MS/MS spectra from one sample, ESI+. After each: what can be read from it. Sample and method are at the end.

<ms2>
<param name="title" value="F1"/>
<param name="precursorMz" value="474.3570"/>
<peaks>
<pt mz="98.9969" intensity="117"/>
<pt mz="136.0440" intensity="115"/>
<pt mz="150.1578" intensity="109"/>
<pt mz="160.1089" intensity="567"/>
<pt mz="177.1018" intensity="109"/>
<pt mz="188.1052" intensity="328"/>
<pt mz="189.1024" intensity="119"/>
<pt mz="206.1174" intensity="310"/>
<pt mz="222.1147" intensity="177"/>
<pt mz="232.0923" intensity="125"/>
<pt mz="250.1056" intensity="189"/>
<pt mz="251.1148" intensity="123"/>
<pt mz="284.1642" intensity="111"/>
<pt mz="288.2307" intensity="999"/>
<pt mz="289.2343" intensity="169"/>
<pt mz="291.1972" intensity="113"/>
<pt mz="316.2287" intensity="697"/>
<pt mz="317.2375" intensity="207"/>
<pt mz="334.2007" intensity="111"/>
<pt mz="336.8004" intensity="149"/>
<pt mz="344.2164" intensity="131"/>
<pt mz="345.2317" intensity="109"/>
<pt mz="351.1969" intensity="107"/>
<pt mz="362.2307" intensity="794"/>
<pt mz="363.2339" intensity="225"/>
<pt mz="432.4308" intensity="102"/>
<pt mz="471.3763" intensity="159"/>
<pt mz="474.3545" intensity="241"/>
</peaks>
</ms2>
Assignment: Best ion formula, uncertain: C29H48NO4+. Confidence 0.80. Eluted at 619 s.

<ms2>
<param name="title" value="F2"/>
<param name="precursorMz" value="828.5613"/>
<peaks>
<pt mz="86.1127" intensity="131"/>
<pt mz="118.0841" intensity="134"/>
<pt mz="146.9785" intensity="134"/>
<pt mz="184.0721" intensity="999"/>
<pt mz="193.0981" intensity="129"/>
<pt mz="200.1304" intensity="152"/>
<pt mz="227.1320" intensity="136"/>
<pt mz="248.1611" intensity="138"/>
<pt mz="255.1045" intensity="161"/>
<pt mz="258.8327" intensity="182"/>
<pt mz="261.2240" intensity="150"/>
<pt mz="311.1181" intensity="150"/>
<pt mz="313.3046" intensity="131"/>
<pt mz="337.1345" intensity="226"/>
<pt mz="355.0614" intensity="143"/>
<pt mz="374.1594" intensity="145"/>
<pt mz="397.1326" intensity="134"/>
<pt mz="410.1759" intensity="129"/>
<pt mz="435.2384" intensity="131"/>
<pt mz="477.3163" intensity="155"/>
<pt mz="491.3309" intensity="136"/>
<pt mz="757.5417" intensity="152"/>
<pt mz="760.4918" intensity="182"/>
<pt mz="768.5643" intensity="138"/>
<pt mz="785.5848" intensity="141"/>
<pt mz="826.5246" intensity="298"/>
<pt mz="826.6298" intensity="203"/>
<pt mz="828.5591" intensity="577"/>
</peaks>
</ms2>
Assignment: Precursor loses C5H8 to 760.4918. Best ion formula, uncertain: C48H79NO8P+. This scan alone may not settle the call. Confidence 0.59. Eluted at 641 s.

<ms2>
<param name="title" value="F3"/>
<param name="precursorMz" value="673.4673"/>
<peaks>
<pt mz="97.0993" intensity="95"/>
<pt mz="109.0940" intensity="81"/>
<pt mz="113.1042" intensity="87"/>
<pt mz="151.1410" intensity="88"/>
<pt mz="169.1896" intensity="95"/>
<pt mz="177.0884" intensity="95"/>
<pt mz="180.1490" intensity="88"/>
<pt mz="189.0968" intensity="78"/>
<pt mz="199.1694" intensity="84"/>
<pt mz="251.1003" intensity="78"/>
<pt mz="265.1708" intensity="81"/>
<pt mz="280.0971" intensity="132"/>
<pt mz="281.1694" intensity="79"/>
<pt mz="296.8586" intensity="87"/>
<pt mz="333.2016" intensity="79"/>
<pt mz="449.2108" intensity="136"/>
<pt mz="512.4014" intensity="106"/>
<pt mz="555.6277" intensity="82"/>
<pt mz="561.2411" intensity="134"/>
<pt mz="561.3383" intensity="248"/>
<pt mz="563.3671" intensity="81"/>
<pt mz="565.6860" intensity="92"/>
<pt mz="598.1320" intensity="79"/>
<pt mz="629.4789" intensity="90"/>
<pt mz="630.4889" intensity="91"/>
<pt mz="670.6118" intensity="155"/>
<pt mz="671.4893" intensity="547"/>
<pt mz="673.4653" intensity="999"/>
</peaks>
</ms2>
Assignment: Precursor loses CO2 to 629.4789. Best ion formula, uncertain: C40H65O8+. This scan alone may not settle the call. Eluted at 649 s.

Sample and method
Study organism: Homo sapiens
MS platform: maXis
Study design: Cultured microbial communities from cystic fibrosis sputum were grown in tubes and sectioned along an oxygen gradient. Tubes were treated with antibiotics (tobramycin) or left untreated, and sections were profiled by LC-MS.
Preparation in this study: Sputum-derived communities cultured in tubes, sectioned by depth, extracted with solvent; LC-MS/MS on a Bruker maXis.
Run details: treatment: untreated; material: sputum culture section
Data set: 3D WinCF Tubes
Accession: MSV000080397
